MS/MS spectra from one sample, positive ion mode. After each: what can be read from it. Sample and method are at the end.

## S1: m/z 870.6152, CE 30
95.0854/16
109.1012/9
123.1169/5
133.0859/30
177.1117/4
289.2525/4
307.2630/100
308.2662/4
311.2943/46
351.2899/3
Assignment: By mass alone: 133.0859 C6H13O3+, 109.1012 C8H13+, 95.0854 C7H11+. Commonly read as 133.0859 (polyethylene glycol unit), though other structures fit. RT 419 s.

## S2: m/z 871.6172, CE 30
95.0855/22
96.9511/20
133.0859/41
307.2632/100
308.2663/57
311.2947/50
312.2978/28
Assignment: By mass alone: 133.0859 C6H13O3+, 95.0855 C7H11+. Commonly read as 133.0859 (polyethylene glycol unit), though other structures fit. The spectrum may be mixed. RT 419 s.

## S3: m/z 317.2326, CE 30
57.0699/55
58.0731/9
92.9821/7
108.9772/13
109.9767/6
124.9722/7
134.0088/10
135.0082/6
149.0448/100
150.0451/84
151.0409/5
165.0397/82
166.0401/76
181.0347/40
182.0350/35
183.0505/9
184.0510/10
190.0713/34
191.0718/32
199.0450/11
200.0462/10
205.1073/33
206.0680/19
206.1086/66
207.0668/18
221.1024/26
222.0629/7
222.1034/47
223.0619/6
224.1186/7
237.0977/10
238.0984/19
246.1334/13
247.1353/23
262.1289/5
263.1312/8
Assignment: By mass alone: 149.0448 C5H9O5+, 57.0699 C4H9+. RT 420 s.

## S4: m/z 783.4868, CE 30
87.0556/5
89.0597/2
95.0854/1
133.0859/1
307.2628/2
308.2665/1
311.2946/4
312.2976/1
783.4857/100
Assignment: By mass alone: 133.0859 C6H13O3+, 95.0854 C7H11+, 89.0597 C4H9O2+, 87.0556 C3H7N2O+. Commonly read as 133.0859 (polyethylene glycol unit), 89.0597 (polyethylene glycol unit), though other structures fit. RT 420 s.

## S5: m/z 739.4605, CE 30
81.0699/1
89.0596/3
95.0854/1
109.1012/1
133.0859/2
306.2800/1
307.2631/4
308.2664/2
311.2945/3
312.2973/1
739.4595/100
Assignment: By mass alone: 133.0859 C6H13O3+, 109.1012 C8H13+, 95.0854 C7H11+, 89.0596 C4H9O2+, 81.0699 C6H9+. Commonly read as 133.0859 (polyethylene glycol unit), 89.0596 (polyethylene glycol unit), though other structures fit. RT 420 s.

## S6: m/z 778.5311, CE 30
87.0441/9 C4H7O2+
89.0597/16 C4H9O2+
95.0855/12 C7H11+
99.0440/8 C5H7O2+
109.1012/6 C8H13+
111.0441/5 C6H7O2+
123.1169/3
133.0860/10 C6H13O3+
155.0703/5 C8H11O3+
307.2631/100 C20H35O2+
Assignment: Best ion formula, uncertain: C40H76NO13+. (p = 0.69). RT 420 s.

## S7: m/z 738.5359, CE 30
81.0699/16 C6H9+
83.0855/4
87.0440/8 C4H7O2+
89.0596/41 C4H9O2+
95.0855/18 C7H11+
109.1011/10 C8H13+
121.1011/3
123.1169/5 C9H15+
133.0859/27 C6H13O3+
137.1324/4 C10H17+
151.1484/3
177.1115/4 C8H17O4+
289.2519/6 C20H33O+
307.2630/100 C20H35O2+
308.2672/6
309.2772/3
311.2943/58 C20H39O2+
351.2887/3
433.2322/7
Assignment: Tentatively CCCCCC=CCC=CCCCCCCCC(=O)OCCOCCOCCOCCOCCOCCOCCOCCOCCOCCO or a related isomer (C38H72O12, [M+NH4]+). (p = 0.67). RT 420 s.
Structure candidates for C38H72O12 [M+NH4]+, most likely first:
  CCCCCC=CCC=CCCCCCCCC(=O)OCCOCCOCCOCCOCCOCCOCCOCCOCCOCCO: 67%
  not listed: 33%

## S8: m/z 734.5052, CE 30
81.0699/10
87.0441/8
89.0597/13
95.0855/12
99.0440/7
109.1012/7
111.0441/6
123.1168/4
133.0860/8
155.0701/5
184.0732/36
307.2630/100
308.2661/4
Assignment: By mass alone: 133.0860 C6H13O3+, 111.0441 C6H7O2+, 109.1012 C8H13+, 99.0440 C5H7O2+, 95.0855 C7H11+, 89.0597 C4H9O2+, 87.0441 C4H7O2+, 81.0699 C6H9+. RT 420 s.

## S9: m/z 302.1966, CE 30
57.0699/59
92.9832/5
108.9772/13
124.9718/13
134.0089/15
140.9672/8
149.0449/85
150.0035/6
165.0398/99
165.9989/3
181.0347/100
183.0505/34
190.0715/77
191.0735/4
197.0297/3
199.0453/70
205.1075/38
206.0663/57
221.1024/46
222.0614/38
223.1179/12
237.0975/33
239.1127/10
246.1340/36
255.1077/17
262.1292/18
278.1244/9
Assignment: Precursor loses C4H8 to 246.1340. By mass alone: 57.0699 C4H9+. RT 421 s.

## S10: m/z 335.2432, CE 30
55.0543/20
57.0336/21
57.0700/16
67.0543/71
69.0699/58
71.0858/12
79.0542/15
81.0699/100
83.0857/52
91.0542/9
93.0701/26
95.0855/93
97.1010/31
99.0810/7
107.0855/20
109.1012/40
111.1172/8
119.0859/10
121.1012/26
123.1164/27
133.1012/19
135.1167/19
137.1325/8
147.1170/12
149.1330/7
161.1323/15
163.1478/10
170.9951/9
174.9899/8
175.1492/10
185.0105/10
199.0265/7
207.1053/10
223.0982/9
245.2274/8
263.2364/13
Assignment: Formula candidates: C17H35O6+ (score 0.85, explains 97%). If right, neutral C17H34O6, [M+H]+. Under C17H35O6+: fragments: 163.1478 C12H19+, 161.1323 C12H17+, 149.1330 C11H17+, 147.1170 C11H15+, 137.1325 C10H17+, 135.1167 C10H15+, 133.1012 C10H13+, 123.1164 C9H15+, 121.1012 C9H13+, 119.0859 C9H11+, 111.1172 C8H15+, 109.1012 C8H13+, 107.0855 C8H11+, 99.0810 C6H11O+, 97.1010 C7H13+, 95.0855 C7H11+, 93.0701 C7H9+, 91.0542 C7H7+, 83.0857 C6H11+, 81.0699 C6H9+, 79.0542 C6H7+, 71.0858 C5H11+, 69.0699 C5H9+, 67.0543 C5H7+, 57.0700 C4H9+, 57.0336 C3H5O+, 55.0543 C4H7+. RT 421 s.

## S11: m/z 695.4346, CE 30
81.0698/1 C6H9+
87.0440/1 C4H7O2+
89.0597/3 C4H9O2+
95.0854/2 C7H11+
109.1011/1 C8H13+
123.1166/1 C9H15+
133.0860/2 C6H13O3+
307.2630/7 C20H35O2+
308.2667/3
311.2944/1 C20H39O2+
312.2990/1
695.4340/100 C36H64NaO11+ (precursor)
Assignment: Best ion formula, uncertain: C36H64NaO11+. This ion alone may not settle the call. (p = 0.69). RT 421 s.

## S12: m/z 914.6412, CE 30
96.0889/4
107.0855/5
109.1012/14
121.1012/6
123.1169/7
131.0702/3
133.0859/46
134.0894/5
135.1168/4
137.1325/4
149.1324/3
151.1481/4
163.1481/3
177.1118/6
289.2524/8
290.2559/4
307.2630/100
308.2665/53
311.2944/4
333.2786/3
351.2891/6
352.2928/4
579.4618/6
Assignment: By mass alone: 133.0859 C6H13O3+, 123.1169 C9H15+, 121.1012 C9H13+, 109.1012 C8H13+, 107.0855 C8H11+. Commonly read as 133.0859 (polyethylene glycol unit), though other structures fit. RT 421 s.

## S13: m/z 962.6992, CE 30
107.0716/6
133.0859/11 C6H13O3+
311.2944/100 C20H39O2+
312.2978/4
Assignment: Ion C48H100NO17+, likely [M+NH4]+ of C48H96O17; structure open. (p = 0.84). RT 422 s.
Structure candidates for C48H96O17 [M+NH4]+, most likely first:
  CCCCCCCCCCCCCCCCCC(=O)OCCOCCOCCOCCOCCOCCOCCOCCOCCOCCOCCOCCOCCOCCOCCO (in silico): 16%
  not listed: 84%

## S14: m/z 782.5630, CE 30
83.0855/4
87.0441/6 C4H7O2+
87.0557/6
89.0597/38 C4H9O2+
95.0855/14 C7H11+
109.1012/7 C8H13+
123.1169/4 C9H15+
133.0860/25 C6H13O3+
177.1118/4
184.0733/3
289.2529/3
307.2632/100 C20H35O2+
308.2664/4
311.2946/44 C20H39O2+
Assignment: Ion C40H80NO13+, likely [M+NH4]+ of C40H76O13; structure open. A better scan would help confirm this. (p = 0.74). RT 422 s.
Structure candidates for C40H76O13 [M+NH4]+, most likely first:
  CCCCCC=CCC=CCCCCCCCC(=O)OCCOCCOCCOCCOCCOCCOCCOCCOCCOCCOCCO (in silico): 14%
  not listed: 86%

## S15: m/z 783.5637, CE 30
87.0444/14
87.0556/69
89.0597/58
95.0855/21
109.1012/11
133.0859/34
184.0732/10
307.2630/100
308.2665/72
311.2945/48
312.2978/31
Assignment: Best ion formula, uncertain: C40H80NO13+. What was isolated is the M+1 isotope of that ion. (p = 0.73) The spectrum may be mixed. RT 422 s.

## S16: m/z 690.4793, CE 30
81.0699/10 C6H9+
87.0441/7 C4H7O2+
89.0597/10 C4H9O2+
95.0855/11 C7H11+
99.0440/4 C5H7O2+
109.1012/7 C8H13+
111.0440/6 C6H7O2+
123.1169/4
133.0858/6 C6H13O3+
155.0701/3
307.2631/100 C20H35O2+
308.2667/3
Assignment: Ion C36H68NO11+, likely [M+NH4]+ of C36H64O11; structure open. (p = 0.71). RT 422 s.

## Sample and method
Sample origin: Lacticaseibacillus casei
MS platform: Thermo Orbitrap Exploris 120
Material: bacterial cells
Time: 2 hours
Treatment: hydrogen peroxide oxidative stress
Medium: MRS
Genotype: wild type
Dose: 1.5 mM
Method: positive ion mode, reversed phase
Project: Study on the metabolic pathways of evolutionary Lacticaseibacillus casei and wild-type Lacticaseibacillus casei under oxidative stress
